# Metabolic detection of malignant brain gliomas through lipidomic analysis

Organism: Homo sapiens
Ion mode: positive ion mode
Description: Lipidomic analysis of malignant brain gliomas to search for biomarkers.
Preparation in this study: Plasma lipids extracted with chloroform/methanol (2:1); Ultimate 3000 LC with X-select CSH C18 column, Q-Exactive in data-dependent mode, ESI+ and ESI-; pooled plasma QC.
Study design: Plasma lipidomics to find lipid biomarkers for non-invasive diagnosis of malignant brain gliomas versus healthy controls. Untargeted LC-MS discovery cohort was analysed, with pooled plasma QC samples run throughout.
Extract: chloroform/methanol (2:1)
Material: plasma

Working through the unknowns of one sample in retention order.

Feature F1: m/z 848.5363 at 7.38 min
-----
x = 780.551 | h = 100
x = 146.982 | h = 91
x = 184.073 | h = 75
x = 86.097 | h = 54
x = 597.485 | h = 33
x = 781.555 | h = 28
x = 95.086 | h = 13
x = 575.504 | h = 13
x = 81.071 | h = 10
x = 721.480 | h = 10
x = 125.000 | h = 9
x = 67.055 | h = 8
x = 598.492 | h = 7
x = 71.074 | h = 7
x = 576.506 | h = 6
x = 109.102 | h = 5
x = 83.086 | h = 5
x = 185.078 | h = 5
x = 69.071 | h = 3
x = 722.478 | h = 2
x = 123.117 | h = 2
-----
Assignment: By mass alone: 109.102 C8H13+, 95.086 C7H11+, 86.097 C5H12N+, 83.086 C6H11+, 81.071 C6H9+, 67.055 C5H7+.

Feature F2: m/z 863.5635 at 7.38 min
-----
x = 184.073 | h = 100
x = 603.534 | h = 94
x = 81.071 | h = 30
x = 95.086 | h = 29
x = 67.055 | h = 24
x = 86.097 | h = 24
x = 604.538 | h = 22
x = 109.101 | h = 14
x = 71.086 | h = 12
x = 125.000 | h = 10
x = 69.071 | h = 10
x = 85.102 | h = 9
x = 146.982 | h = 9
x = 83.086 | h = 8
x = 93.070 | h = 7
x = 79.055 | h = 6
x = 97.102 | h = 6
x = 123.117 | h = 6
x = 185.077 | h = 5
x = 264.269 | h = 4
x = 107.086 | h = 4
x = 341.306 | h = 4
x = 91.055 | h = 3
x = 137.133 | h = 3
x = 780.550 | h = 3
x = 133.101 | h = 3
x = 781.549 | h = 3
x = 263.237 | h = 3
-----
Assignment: By mass alone: 123.117 C9H15+, 109.101 C8H13+, 97.102 C7H13+, 95.086 C7H11+, 93.070 C7H9+, 86.097 C5H12N+, 85.102 C6H13+, 83.086 C6H11+, 81.071 C6H9+, 79.055 C6H7+, 71.086 C5H11+, 69.071 C5H9+, 67.055 C5H7+.

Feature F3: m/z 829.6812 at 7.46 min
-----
x = 184.073 | h = 100
x = 86.097 | h = 16 | ann = C5H12N+
x = 125.000 | h = 11 | ann = C2H6O4P+
x = 185.077 | h = 4
x = 829.687 | h = 3 | ann = C47H94N2O7P+ (precursor)
x = 60.082 | h = 3
x = 104.107 | h = 2
-----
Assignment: Best ion formula, uncertain: C47H94N2O7P+.

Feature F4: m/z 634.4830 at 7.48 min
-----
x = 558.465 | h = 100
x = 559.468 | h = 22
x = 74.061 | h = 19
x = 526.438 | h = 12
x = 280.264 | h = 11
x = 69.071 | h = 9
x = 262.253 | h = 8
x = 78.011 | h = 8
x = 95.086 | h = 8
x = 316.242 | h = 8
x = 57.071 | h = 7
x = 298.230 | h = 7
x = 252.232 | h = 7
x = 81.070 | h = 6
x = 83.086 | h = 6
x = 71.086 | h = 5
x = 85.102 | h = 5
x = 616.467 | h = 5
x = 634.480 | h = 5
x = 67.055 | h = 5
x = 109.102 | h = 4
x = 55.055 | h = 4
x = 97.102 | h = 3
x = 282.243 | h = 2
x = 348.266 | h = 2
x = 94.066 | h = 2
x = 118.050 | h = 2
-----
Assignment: Tentative formulas, best first: C41H64NO4+ (score 0.36, explains 89%). By mass alone: 95.086 C7H11+, 85.102 C6H13+, 83.086 C6H11+, 81.070 C6H9+, 74.061 C3H8NO+, 71.086 C5H11+, 69.071 C5H9+, 57.071 C4H9+.

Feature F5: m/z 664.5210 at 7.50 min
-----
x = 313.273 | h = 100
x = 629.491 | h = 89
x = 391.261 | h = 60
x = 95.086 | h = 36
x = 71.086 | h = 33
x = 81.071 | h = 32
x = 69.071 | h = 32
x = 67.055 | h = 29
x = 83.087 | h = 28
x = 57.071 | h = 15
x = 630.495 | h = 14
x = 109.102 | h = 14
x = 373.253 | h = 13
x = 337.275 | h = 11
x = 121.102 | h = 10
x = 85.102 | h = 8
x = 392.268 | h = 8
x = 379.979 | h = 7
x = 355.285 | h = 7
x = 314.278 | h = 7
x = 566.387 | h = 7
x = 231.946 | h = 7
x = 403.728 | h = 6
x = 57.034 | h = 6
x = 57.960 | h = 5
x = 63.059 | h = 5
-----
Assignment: By mass alone: 121.102 C9H13+, 109.102 C8H13+, 95.086 C7H11+, 85.102 C6H13+, 83.087 C6H11+, 81.071 C6H9+, 71.086 C5H11+, 69.071 C5H9+, 67.055 C5H7+, 57.071 C4H9+, 57.034 C3H5O+.

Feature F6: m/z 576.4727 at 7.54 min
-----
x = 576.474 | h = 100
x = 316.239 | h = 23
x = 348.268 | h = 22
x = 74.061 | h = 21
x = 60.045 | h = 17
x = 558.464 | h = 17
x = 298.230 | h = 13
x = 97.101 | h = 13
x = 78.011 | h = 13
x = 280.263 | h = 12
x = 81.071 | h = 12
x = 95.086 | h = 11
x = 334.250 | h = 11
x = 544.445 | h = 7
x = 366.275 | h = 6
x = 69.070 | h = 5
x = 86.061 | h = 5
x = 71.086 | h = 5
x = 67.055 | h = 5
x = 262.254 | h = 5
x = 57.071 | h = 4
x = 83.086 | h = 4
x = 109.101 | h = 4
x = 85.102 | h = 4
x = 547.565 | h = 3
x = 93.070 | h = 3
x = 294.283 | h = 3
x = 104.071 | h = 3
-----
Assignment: Tentative formulas, best first: C32H67NO5P+ (score 0.82, explains 96%); C34H62N3O4+ (score 0.15, explains 100%). If right, neutral C32H66NO5P, [M+H]+. If C32H67NO5P+: fragment formulas: 558.464 C32H65NO4P+, 366.275 C18H41NO4P+, 348.268 C18H39NO3P+, 334.250 C17H37NO3P+, 280.263 C18H34NO+, 262.254 C18H32N+, 109.101 C8H13+, 104.071 C4H10NO2+, 97.101 C7H13+, 95.086 C7H11+, 93.070 C7H9+, 86.061 C4H8NO+, 85.102 C6H13+, 83.086 C6H11+, 81.071 C6H9+, 74.061 C3H8NO+, 71.086 C5H11+, 69.070 C5H9+, 67.055 C5H7+, 60.045 C2H6NO+, 57.071 C4H9+. Losses from the precursor: H2O to 558.464.

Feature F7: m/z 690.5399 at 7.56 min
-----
x = 549.488 | h = 100 | ann = C35H65O4+
x = 339.289 | h = 87 | ann = C21H39O3+
x = 391.261 | h = 76 | ann = C20H40O5P+
x = 95.086 | h = 52 | ann = C7H11+
x = 81.071 | h = 52 | ann = C6H9+
x = 655.505 | h = 47 | ann = C38H72O6P+ (loss of H2O + NH3)
x = 69.071 | h = 47 | ann = C5H9+
x = 83.086 | h = 43 | ann = C6H11+
x = 550.491 | h = 33
x = 97.102 | h = 33 | ann = C7H13+
x = 184.073 | h = 30
x = 67.055 | h = 28 | ann = C5H7+
x = 109.101 | h = 27 | ann = C8H13+
x = 121.101 | h = 21 | ann = C9H13+
x = 71.086 | h = 20 | ann = C5H11+
x = 123.117 | h = 18 | ann = C9H15+
x = 57.071 | h = 17 | ann = C4H9+
x = 373.250 | h = 16 | ann = C20H38O4P+
x = 107.086 | h = 16 | ann = C8H11+
x = 656.512 | h = 15
x = 93.070 | h = 14 | ann = C7H9+
x = 135.117 | h = 14 | ann = C10H15+
x = 55.055 | h = 14 | ann = C4H7+
x = 340.294 | h = 10
x = 263.236 | h = 10
x = 133.101 | h = 7 | ann = C10H13+
x = 245.227 | h = 6 | ann = C18H29+
x = 392.263 | h = 6
-----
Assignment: Probably PC O-30:1, C38H76NO7P, as [M+H]+. This scan alone may not settle the call.

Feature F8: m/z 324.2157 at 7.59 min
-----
x = 149.023 | h = 100 | ann = C8H5O3+
x = 205.086 | h = 14
x = 150.027 | h = 3
x = 57.071 | h = 3
x = 206.090 | h = 2
-----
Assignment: [M+NH4]+ of C18H26O4; a weak lead is 2-O-(3-methylbutyl) 1-O-pentyl benzene-1,2-dicarboxylate, CCCCCOC(=O)c1ccccc1C(=O)OCCC(C)C or something close to it.

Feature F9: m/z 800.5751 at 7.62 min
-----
x = 361.274 | h = 100 | ann = C23H37O3+
x = 502.293 | h = 37 | ann = C25H45NO7P+
x = 67.055 | h = 17 | ann = C5H7+
x = 95.086 | h = 17 | ann = C7H11+
x = 81.071 | h = 16 | ann = C6H9+
x = 362.277 | h = 15
x = 93.070 | h = 14 | ann = C7H9+
x = 91.055 | h = 14 | ann = C7H7+
x = 79.055 | h = 13 | ann = C6H7+
x = 119.086 | h = 12 | ann = C9H11+
x = 105.070 | h = 11 | ann = C8H9+
x = 184.073 | h = 9
x = 203.179 | h = 8 | ann = C15H23+
x = 133.101 | h = 8 | ann = C10H13+
x = 129.055 | h = 8 | ann = C6H9O3+
x = 107.086 | h = 8 | ann = C8H11+
x = 121.102 | h = 7 | ann = C9H13+
x = 69.071 | h = 7 | ann = C5H9+
x = 503.298 | h = 6
x = 627.537 | h = 5 | ann = C41H71O4+
x = 117.070 | h = 5 | ann = C9H9+
x = 109.101 | h = 4 | ann = C8H13+
x = 83.086 | h = 4 | ann = C6H11+
x = 198.089 | h = 4 | ann = C6H17NO4P+
x = 131.086 | h = 4 | ann = C10H11+
x = 147.117 | h = 4 | ann = C11H15+
x = 269.226 | h = 4
x = 330.279 | h = 4
-----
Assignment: Best ion formula, uncertain: C44H83NO9P+.

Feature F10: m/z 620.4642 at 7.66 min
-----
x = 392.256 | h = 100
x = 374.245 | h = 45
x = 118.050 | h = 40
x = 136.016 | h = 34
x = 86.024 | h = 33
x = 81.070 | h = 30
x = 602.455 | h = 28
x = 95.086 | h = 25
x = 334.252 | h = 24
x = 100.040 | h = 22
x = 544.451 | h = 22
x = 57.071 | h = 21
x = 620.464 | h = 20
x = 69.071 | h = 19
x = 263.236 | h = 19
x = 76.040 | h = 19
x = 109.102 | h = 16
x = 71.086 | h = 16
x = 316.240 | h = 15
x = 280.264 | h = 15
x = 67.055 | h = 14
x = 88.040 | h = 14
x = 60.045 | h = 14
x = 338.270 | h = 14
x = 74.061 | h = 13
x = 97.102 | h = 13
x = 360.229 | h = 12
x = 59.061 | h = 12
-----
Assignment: Tentative formulas, best first: C33H67NO7P+ (score 0.85, explains 100%); C35H62N3O6+ (score 0.09, explains 100%). If right, neutral C33H66NO7P, [M+H]+. If C33H67NO7P+: fragments: 602.455 C33H65NO6P+, 544.451 C31H63NO4P+, 392.256 C19H39NO5P+, 374.245 C19H37NO4P+, 360.229 C18H35NO4P+, 338.270 C20H36NO3+, 280.264 C18H34NO+, 263.236 C18H31O+, 136.016 C3H7NO3P+, 118.050 C4H8NO3+, 109.102 C8H13+, 100.040 C4H6NO2+, 97.102 C7H13+, 95.086 C7H11+, 88.040 C3H6NO2+, 86.024 C3H4NO2+, 81.070 C6H9+, 76.040 C2H6NO2+, 74.061 C3H8NO+, 71.086 C5H11+, 69.071 C5H9+, 67.055 C5H7+, 60.045 C2H6NO+, 57.071 C4H9+. Losses from the precursor: H2O to 602.455.

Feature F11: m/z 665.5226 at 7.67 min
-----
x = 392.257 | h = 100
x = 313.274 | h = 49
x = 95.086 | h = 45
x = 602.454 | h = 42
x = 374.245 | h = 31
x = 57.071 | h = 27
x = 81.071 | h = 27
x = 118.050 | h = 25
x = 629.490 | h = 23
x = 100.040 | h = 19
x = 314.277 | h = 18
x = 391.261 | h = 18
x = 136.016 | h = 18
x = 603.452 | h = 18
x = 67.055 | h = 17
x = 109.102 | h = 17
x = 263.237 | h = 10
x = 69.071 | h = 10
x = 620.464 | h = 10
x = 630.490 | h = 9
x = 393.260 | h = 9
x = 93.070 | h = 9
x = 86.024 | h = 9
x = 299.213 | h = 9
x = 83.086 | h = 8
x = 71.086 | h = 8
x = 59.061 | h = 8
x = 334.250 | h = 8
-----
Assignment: By mass alone: 118.050 C4H8NO3+, 109.102 C8H13+, 100.040 C4H6NO2+, 95.086 C7H11+, 93.070 C7H9+, 86.024 C3H4NO2+, 83.086 C6H11+, 81.071 C6H9+, 71.086 C5H11+, 69.071 C5H9+, 67.055 C5H7+, 59.061 C2H7N2+, 57.071 C4H9+.

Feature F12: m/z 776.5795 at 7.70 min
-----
x = 184.073 | h = 100
x = 337.273 | h = 47 | ann = C21H37O3+
x = 86.097 | h = 16 | ann = C5H12N+
x = 478.292 | h = 10 | ann = C23H45NO7P+
x = 125.000 | h = 10 | ann = C2H6O4P+
x = 185.077 | h = 9
x = 81.070 | h = 7 | ann = C6H9+
x = 95.086 | h = 6 | ann = C7H11+
x = 338.278 | h = 6
x = 67.055 | h = 6 | ann = C5H7+
x = 339.289 | h = 5 | ann = C21H39O3+
x = 69.071 | h = 4
x = 83.086 | h = 3
x = 109.102 | h = 3
x = 60.082 | h = 3
x = 93.070 | h = 2
x = 121.101 | h = 2
x = 479.295 | h = 2
x = 123.117 | h = 2
-----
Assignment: Likely formula C42H82NO9P ([M+H]+, ion C42H83NO9P+). Class: Glycerophospholipids. This scan alone may not settle the call.

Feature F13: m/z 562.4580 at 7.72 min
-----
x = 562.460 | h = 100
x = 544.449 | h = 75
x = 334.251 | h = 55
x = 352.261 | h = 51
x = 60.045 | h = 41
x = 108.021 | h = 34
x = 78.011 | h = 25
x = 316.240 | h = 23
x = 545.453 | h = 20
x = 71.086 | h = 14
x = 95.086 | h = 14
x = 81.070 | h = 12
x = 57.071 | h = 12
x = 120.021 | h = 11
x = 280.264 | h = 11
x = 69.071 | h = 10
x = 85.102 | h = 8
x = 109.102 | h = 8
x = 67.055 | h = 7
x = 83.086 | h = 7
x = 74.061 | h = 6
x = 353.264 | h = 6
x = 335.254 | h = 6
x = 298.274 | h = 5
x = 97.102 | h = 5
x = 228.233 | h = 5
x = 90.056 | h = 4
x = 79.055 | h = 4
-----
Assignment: Tentative formulas, best first: C31H65NO5P+ (score 0.40, explains 92%); C33H60N3O4+ (score 0.30, explains 97%). Losses from the precursor: H2O to 544.449. By mass alone: 109.102 C8H13+, 97.102 C7H13+, 95.086 C7H11+, 90.056 C3H8NO2+, 85.102 C6H13+, 83.086 C6H11+, 81.070 C6H9+, 79.055 C6H7+, 74.061 C3H8NO+, 71.086 C5H11+, 69.071 C5H9+, 67.055 C5H7+, 60.045 C2H6NO+, 57.071 C4H9+.

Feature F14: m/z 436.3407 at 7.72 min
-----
x = 149.023 | h = 100 | ann = C8H5O3+
x = 71.086 | h = 17 | ann = C5H11+
x = 167.034 | h = 16 | ann = C8H7O4+
x = 57.071 | h = 7 | ann = C4H9+
x = 279.160 | h = 5 | ann = C16H23O4+
x = 150.026 | h = 4
x = 113.133 | h = 2
-----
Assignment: Likely formula C26H42O4 ([M+NH4]+, ion C26H46NO4+). Class: Benzene and substituted derivatives.
Structure candidates for C26H42O4 [M+NH4]+, most likely first: Dinonyl phthalate, CCCCCCCCCOC(=O)c1ccccc1C(=O)OCCCCCCCCC 11%; Octyl decyl phthalate, CCCCCCCCCCOC(=O)c1ccccc1C(=O)OCCCCCCCC 5%; 1-O-heptyl 2-O-undecyl benzene-1,2-dicarboxylate, CCCCCCCCCCCOC(=O)c1ccccc1C(=O)OCCCCCCC 4%; bis(2-ethylheptyl) benzene-1,2-dicarboxylate, CCCCCC(CC)COC(=O)c1ccccc1C(=O)OCC(CC)CCCCC 3%; not listed 77%

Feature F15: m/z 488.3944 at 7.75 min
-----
x = 327.253 | h = 100 | ann = C19H35O4+
x = 57.071 | h = 53 | ann = C4H9+
x = 127.112 | h = 42 | ann = C8H15O+
x = 328.256 | h = 15
x = 109.101 | h = 11 | ann = C8H13+
x = 67.055 | h = 5 | ann = C5H7+
x = 74.097 | h = 3
x = 59.061 | h = 3
-----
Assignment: Best ion formula, uncertain: C27H54NO6+.

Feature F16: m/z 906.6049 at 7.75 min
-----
x = 184.073 | h = 100
x = 629.550 | h = 96 | ann = C41H73O4+
x = 630.554 | h = 26
x = 86.097 | h = 22
x = 95.086 | h = 20 | ann = C7H11+
x = 81.071 | h = 16 | ann = C6H9+
x = 93.070 | h = 14 | ann = C7H9+
x = 67.055 | h = 13 | ann = C5H7+
x = 125.000 | h = 12 | ann = C2H6O4P+
x = 71.086 | h = 10 | ann = C5H11+
x = 79.055 | h = 9 | ann = C6H7+
x = 109.102 | h = 9 | ann = C8H13+
x = 107.086 | h = 9 | ann = C8H11+
x = 906.592 | h = 9
x = 85.102 | h = 8 | ann = C6H13+
x = 185.077 | h = 7
x = 91.055 | h = 7 | ann = C7H7+
x = 97.102 | h = 6 | ann = C7H13+
x = 83.086 | h = 6 | ann = C6H11+
x = 121.102 | h = 5 | ann = C9H13+
x = 69.071 | h = 5 | ann = C5H9+
x = 105.070 | h = 4
x = 123.117 | h = 3
x = 341.306 | h = 3
x = 133.101 | h = 3
x = 104.107 | h = 3
x = 163.148 | h = 2
-----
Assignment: Best ion formula, uncertain: C47H89NO13P+.

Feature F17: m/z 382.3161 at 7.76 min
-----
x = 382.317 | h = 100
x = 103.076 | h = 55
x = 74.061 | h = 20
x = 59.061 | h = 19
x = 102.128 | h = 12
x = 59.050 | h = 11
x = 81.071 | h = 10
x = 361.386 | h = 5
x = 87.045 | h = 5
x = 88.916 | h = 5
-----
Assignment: Tentative formulas, best first: C20H40N5O2+ (score 0.31, explains 86%). By mass alone: 102.128 C6H16N+, 87.045 C4H7O2+, 81.071 C6H9+, 74.061 C3H8NO+, 59.061 C2H7N2+, 59.050 C3H7O+.

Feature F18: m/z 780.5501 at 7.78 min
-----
x = 146.982 | h = 100
x = 780.551 | h = 95 | ann = C44H79NO8P+ (precursor)
x = 86.097 | h = 58 | ann = C5H12N+
x = 184.073 | h = 47
x = 81.070 | h = 22 | ann = C6H9+
x = 721.473 | h = 22
x = 385.273 | h = 19
x = 95.086 | h = 19 | ann = C7H11+
x = 597.483 | h = 18
x = 67.055 | h = 15 | ann = C5H7+
x = 575.509 | h = 9
x = 93.070 | h = 9 | ann = C7H9+
x = 71.086 | h = 9 | ann = C5H11+
x = 57.071 | h = 8 | ann = C4H9+
x = 109.102 | h = 7 | ann = C8H13+
x = 71.074 | h = 7
x = 85.102 | h = 7 | ann = C6H13+
x = 69.071 | h = 6 | ann = C5H9+
x = 83.086 | h = 6 | ann = C6H11+
x = 91.055 | h = 6 | ann = C7H7+
x = 598.488 | h = 5
x = 59.061 | h = 5
x = 79.055 | h = 5 | ann = C6H7+
x = 722.482 | h = 5 | ann = C40H69NO8P+ (loss of C4H10)
x = 465.236 | h = 4
x = 125.000 | h = 3
x = 123.117 | h = 3
x = 185.077 | h = 2
-----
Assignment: Best ion formula, uncertain: C44H79NO8P+. Class: Glycerophospholipids.

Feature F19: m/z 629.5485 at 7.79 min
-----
x = 629.550 | h = 100 | ann = C41H73O4+ (precursor)
x = 95.086 | h = 28 | ann = C7H11+
x = 93.070 | h = 26 | ann = C7H9+
x = 81.071 | h = 24 | ann = C6H9+
x = 67.055 | h = 22 | ann = C5H7+
x = 71.086 | h = 19 | ann = C5H11+
x = 57.071 | h = 18 | ann = C4H9+
x = 79.055 | h = 16 | ann = C6H7+
x = 85.102 | h = 12 | ann = C6H13+
x = 69.071 | h = 12 | ann = C5H9+
x = 107.086 | h = 11 | ann = C8H11+
x = 121.101 | h = 10 | ann = C9H13+
x = 97.102 | h = 9 | ann = C7H13+
x = 109.102 | h = 9 | ann = C8H13+
x = 83.086 | h = 9 | ann = C6H11+
x = 91.055 | h = 8 | ann = C7H7+
x = 105.070 | h = 6 | ann = C8H9+
x = 135.117 | h = 5 | ann = C10H15+
x = 55.055 | h = 5 | ann = C4H7+
x = 119.086 | h = 4 | ann = C9H11+
x = 163.148 | h = 4 | ann = C12H19+
x = 131.086 | h = 4 | ann = C10H11+
x = 133.101 | h = 3 | ann = C10H13+
x = 123.117 | h = 3 | ann = C9H15+
x = 145.102 | h = 2 | ann = C11H13+
x = 95.050 | h = 1 | ann = C6H7O+
x = 117.070 | h = 1 | ann = C9H9+
x = 137.133 | h = 1 | ann = C10H17+
-----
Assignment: Best ion formula, uncertain: C41H73O4+.
